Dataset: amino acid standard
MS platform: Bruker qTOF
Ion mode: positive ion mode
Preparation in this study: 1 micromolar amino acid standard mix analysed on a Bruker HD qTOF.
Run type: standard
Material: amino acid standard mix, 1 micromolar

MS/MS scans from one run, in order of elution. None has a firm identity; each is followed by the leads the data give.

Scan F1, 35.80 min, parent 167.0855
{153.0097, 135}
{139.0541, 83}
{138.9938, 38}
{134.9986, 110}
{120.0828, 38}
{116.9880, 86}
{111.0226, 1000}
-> Reads as calcium adduct ion (CaC7H15N2+). Confidence 0.69.

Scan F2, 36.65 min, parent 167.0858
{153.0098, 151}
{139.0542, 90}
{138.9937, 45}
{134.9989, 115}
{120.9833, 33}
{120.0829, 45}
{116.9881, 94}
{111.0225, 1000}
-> Reads as calcium adduct ion (CaC7H15N2+). Confidence 0.69.

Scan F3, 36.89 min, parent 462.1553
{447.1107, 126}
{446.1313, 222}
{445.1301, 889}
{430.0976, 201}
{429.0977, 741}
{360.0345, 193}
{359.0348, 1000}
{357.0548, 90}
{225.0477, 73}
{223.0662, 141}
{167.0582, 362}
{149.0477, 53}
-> Ion formula probably C26H24NO7+. Much of the strong signal is not assigned to this ion.
